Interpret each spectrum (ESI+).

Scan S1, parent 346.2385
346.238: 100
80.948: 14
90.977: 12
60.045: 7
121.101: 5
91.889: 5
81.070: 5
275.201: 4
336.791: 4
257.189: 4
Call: Fragments with one fitting formula: 121.101 C9H13+, 81.070 C6H9+, 60.045 C2H6NO+. tR 3.3 min.

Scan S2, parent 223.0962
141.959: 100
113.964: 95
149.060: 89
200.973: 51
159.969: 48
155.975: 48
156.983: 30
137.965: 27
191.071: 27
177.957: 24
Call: Likely formula C12H14O4 ([M+H]+, ion C12H15O4+). Some main peaks are unassigned, so the spectrum may be mixed. tR 2.5 min.

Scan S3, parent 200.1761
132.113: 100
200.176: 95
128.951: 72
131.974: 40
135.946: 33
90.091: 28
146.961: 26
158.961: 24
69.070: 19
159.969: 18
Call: Tentative composition C10H22N3O+. Some main peaks are unassigned, so the spectrum may be mixed. tR 2.0 min.

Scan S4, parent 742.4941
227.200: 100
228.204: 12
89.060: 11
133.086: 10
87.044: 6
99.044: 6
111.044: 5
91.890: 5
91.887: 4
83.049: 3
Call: Likely formula C36H68O14 ([M+NH4]+, ion C36H72NO14+). tR 5.6 min.
Annotated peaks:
87.044: C4H7O2+
89.060: C4H9O2+
99.044: C5H7O2+
111.044: C6H7O2+
133.086: C6H13O3+
227.200: C14H27O2+

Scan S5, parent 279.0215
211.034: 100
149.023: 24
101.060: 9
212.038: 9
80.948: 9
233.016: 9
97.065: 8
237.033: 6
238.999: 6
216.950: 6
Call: Unassigned. tR 2.7 min.

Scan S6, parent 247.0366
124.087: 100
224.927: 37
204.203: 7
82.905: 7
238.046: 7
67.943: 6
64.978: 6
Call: Ion formula C11H12KO4+; adduct and structure open. This ion alone may not settle the call. tR 2.2 min.

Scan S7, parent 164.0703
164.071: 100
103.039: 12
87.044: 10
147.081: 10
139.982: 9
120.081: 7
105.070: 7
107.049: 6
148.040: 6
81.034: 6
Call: Ion formula C9H10NO2+; adduct and structure open. A better scan would help confirm this. tR 0.4 min.

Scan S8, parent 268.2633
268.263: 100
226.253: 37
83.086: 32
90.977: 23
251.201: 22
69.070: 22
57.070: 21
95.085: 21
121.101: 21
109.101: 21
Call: Tentative composition C17H34NO+. tR 4.8 min.
Annotated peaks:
57.070: C4H9+
69.070: C5H9+
83.086: C6H11+
95.085: C7H11+
109.101: C8H13+
121.101: C9H13+
226.253: C15H32N+ (loss of C2H2O)
268.263: C17H34NO+ precursor

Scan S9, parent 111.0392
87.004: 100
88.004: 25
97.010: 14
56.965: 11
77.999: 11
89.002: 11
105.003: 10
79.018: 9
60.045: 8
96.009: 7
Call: Fragments with one fitting formula: 60.045 C2H6NO+. tR 4.6 min.

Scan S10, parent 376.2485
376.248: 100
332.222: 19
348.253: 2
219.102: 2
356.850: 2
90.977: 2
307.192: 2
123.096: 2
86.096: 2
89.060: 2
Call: Neutral losses: CO to 348.253. Formula candidates: C22H34NO4+, score 0.67. Under C22H34NO4+: assigned ions: 348.253 C21H34NO3+, 332.222 C20H30NO3+, 219.102 C13H15O3+, 86.096 C5H12N+. tR 3.0 min.

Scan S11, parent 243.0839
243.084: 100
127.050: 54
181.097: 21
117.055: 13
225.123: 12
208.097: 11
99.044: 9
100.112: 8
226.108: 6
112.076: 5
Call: Tentative composition C9H16NaO6+. This ion alone may not settle the call. tR 0.5 min.

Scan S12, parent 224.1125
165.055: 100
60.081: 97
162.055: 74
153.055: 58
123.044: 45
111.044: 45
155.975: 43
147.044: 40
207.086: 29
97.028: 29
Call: Tentative composition C8H18NO6+. This ion alone may not settle the call. tR 0.4 min.

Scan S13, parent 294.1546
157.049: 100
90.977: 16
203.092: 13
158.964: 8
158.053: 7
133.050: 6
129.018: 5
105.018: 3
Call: [M+NH4]+ of C12H20O7, probably Triethyl citrate, CCOC(=O)CC(O)(CC(=O)OCC)C(=O)OCC. tR 3.7 min.
Chance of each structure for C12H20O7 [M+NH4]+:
Triethyl citrate, CCOC(=O)CC(O)(CC(=O)OCC)C(=O)OCC 89%
not listed 11%
Annotated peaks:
129.018: C5H5O4+
133.050: C5H9O4+
157.049: C7H9O4+
203.092: C9H15O5+ (loss of C3H9NO2)

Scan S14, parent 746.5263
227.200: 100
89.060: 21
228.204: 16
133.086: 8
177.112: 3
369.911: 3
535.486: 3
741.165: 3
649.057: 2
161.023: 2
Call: Likely CCCCCCCCCCCC(=O)OCCOCCOCCOCCOCCOCCOCCOCCOCCOCCOCCOCCO or a close isomer (C36H72O14, [M+NH4]+). Class: Fatty Acyls. tR 5.7 min.
Chance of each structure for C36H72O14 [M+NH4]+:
CCCCCCCCCCCC(=O)OCCOCCOCCOCCOCCOCCOCCOCCOCCOCCOCCOCCO 70%
not listed 30%
Annotated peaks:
89.060: C4H9O2+
133.086: C6H13O3+
227.200: C14H27O2+

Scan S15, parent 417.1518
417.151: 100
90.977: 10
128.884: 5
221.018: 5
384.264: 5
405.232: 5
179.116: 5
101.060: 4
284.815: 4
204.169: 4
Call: Ion formula C20H26NaO8+; adduct and structure open. This ion alone may not settle the call. tR 2.4 min.

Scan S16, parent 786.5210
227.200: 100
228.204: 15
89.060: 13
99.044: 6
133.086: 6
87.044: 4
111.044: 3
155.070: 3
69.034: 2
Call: Likely formula C38H72O15 ([M+NH4]+, ion C38H76NO15+). tR 5.6 min.
Annotated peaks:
87.044: C4H7O2+
89.060: C4H9O2+
99.044: C5H7O2+
133.086: C6H13O3+
227.200: C14H27O2+

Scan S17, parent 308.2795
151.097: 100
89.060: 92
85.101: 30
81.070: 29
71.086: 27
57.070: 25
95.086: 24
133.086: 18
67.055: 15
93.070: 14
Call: Tentative composition C16H38NO4+. This ion alone may not settle the call. tR 5.3 min.
Annotated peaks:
57.070: C4H9+
67.055: C5H7+
71.086: C5H11+
81.070: C6H9+
85.101: C6H13+
93.070: C7H9+
95.086: C7H11+
151.097: C6H15O4+

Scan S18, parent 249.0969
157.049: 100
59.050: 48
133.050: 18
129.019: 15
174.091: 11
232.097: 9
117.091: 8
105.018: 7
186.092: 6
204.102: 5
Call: Likely formula C10H16O7 ([M+H]+, ion C10H17O7+). Class: Carboxylic acids and derivatives. A better scan would help confirm this. tR 2.7 min.
Chance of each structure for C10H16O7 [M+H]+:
5-ethoxy-3-ethoxycarbonyl-3-hydroxy-5-oxopentanoic acid, CCOC(=O)CC(O)(CC(=O)O)C(=O)OCC 27%
CCOC(=O)CC(O)(CC(=O)OCC)C(=O)O 26%
2-ethoxy-2-(2-ethoxy-2-oxoethyl)butanedioic acid, CCOC(=O)CC(CC(=O)O)(OCC)C(=O)O 5%
not listed 42%
Annotated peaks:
59.050: C3H7O+
105.018: C3H5O4+
117.091: C6H13O2+
129.019: C5H5O4+
133.050: C5H9O4+
157.049: C7H9O4+ (loss of C3H8O3)

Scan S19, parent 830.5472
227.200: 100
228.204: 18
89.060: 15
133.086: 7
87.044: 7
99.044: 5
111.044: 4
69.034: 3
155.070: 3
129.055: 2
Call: Tentative composition C40H80NO16+. tR 5.6 min.
Annotated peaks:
87.044: C4H7O2+
89.060: C4H9O2+
99.044: C5H7O2+
133.086: C6H13O3+
227.200: C14H27O2+

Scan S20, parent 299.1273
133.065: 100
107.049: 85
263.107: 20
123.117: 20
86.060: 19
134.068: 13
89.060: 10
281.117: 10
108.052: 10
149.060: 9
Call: [M+H]+ of C18H18O4, probably Enterolactone, O=C1OCC(Cc2cccc(O)c2)C1Cc1cccc(O)c1. Class: Furanoid lignans. tR 3.8 min.
Chance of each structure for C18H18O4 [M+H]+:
Enterolactone, O=C1OCC(Cc2cccc(O)c2)C1Cc1cccc(O)c1 86%
not listed 14%
Annotated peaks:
107.049: C7H7O+ (piece *Cc1cccc(O)c1)
133.065: C9H9O+
149.060: C9H9O2+
263.107: C18H15O2+ (loss of 2 H2O)
281.117: C18H17O3+ (loss of H2O)

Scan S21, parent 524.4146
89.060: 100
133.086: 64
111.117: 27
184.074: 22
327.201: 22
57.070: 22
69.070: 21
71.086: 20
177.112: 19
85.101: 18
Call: Likely formula C27H54O8 ([M+NH4]+, ion C27H58NO8+). tR 5.8 min.
Annotated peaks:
57.070: C4H9+
69.070: C5H9+
71.086: C5H11+
85.101: C6H13+
111.117: C8H15+
184.074: C9H12O4+•
327.201: C14H31O8+

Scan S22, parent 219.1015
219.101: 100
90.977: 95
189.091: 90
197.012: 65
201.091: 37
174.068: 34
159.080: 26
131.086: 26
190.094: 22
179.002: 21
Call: Ion formula C13H15O3+; adduct and structure open. tR 2.9 min.
Annotated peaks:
131.086: C10H11+ (loss of C3H4O3)
159.080: C11H11O+ (loss of C2H4O2)
174.068: C11H10O2+•
189.091: C12H13O2+ (loss of CH2O)
201.091: C13H13O2+ (loss of H2O)
219.101: C13H15O3+ precursor

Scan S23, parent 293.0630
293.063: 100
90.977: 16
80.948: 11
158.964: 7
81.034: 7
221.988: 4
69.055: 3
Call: Ion formula C12H14NaO7+; adduct and structure open. This ion alone may not settle the call. tR 0.6 min.

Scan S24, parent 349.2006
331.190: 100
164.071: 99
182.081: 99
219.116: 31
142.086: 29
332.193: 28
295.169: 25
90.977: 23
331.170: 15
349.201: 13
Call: Likely formula C20H28O5 ([M+H]+, ion C20H29O5+). Some main peaks are unassigned, so the spectrum may be mixed. tR 3.1 min.

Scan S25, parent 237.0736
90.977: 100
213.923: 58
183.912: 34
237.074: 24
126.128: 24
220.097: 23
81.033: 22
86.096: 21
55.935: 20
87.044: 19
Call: Fragments with one fitting formula: 87.044 C4H7O2+, 86.096 C5H12N+, 81.033 C5H5O+. Often a marker: 86.096 (leucine or isoleucine immonium); isomers are possible. tR 0.4 min.

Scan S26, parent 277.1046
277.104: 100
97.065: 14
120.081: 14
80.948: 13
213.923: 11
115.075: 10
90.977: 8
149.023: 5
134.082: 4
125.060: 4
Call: Fragments with one fitting formula: 134.082 C5H12NO3+, 125.060 C7H9O2+, 120.081 C8H10N+, 115.075 C6H11O2+, 97.065 C6H9O+. Often a marker: 120.081 (phenylalanine immonium); isomers are possible. tR 2.3 min.

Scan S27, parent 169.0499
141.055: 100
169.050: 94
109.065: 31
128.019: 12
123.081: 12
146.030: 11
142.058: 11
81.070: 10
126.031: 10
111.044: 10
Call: Tentatively 2,6-Dimethoxyquinone, COC1=CC(=O)C=C(OC)C1=O (C8H8O4, [M+H]+). Class: Organooxygen compounds. A better scan would help confirm this. tR 1.4 min.
Chance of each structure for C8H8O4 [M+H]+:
2,6-Dimethoxyquinone, COC1=CC(=O)C=C(OC)C1=O 62%
2,5-Dimethoxy-1,4-benzoquinone, COC1=CC(=O)C(OC)=CC1=O 7%
4,5-dimethoxycyclohexa-3,5-diene-1,2-dione, COC1=CC(=O)C(=O)C=C1OC 6%
3,5-dimethoxycyclohexa-3,5-diene-1,2-dione, COC1=CC(=O)C(=O)C(OC)=C1 3%
not listed 22%
Annotated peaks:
81.070: C6H9+ (loss of C2O4)
111.044: C6H7O2+ (loss of C2H2O2)
141.055: C7H9O3+ (loss of CO)
169.050: C8H9O4+ precursor

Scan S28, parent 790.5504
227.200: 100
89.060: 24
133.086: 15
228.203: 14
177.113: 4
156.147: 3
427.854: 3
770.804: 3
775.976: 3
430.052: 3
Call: Likely CCCCCCCCCCCC(=O)OCCOCCOCCOCCOCCOCCOCCOCCOCCOCCOCCOCCOCCO or a close isomer (C38H76O15, [M+NH4]+). Class: Fatty Acyls. tR 5.6 min.
Chance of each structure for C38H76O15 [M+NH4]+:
CCCCCCCCCCCC(=O)OCCOCCOCCOCCOCCOCCOCCOCCOCCOCCOCCOCCOCCO 72%
not listed 28%
Annotated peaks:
89.060: C4H9O2+
133.086: C6H13O3+
227.200: C14H27O2+

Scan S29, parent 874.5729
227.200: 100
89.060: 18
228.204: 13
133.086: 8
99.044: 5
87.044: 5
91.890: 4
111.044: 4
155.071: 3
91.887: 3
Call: Tentative composition C42H84NO17+. tR 5.6 min.
Annotated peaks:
87.044: C4H7O2+
89.060: C4H9O2+
99.044: C5H7O2+
133.086: C6H13O3+
227.200: C14H27O2+

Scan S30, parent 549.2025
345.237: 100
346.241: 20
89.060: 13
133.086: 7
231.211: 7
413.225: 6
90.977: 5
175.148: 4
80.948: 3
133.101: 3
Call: Fragments with one fitting formula: 133.086 C6H13O3+, 89.060 C4H9O2+. tR 5.9 min.

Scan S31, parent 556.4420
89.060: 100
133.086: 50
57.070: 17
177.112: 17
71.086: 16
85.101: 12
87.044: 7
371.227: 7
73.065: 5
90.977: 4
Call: Likely Octaethylene glycol monododecyl ether, CCCCCCCCCCCCOCCOCCOCCOCCOCCOCCOCCOCCO or a close isomer (C28H58O9, [M+NH4]+). Class: Organooxygen compounds. tR 6.0 min.
Chance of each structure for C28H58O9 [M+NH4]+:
Octaethylene glycol monododecyl ether, CCCCCCCCCCCCOCCOCCOCCOCCOCCOCCOCCOCCO 73%
not listed 27%
Annotated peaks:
57.070: C4H9+
71.086: C5H11+
73.065: C4H9O+
85.101: C6H13+
87.044: C4H7O2+
89.060: C4H9O2+
133.086: C6H13O3+
177.112: C8H17O4+
371.227: C16H35O9+

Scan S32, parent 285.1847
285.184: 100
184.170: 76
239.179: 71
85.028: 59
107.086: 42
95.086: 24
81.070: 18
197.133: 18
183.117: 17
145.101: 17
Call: Ion formula C19H25O2+; adduct and structure open. tR 3.1 min.
Annotated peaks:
81.070: C6H9+
85.028: C4H5O2+
95.086: C7H11+
107.086: C8H11+
145.101: C11H13+
183.117: C14H15+
197.133: C15H17+ (loss of C4H8O2)
239.179: C18H23+ (loss of CH2O2)
285.184: C19H25O2+ precursor

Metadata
Organism or sample type: Homo sapiens
Mass spectrometer: Q Exactive
Run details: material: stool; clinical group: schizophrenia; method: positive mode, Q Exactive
Project: Schizophrenia and aging study
Tags: Metabolomics, Stool, LC/MS
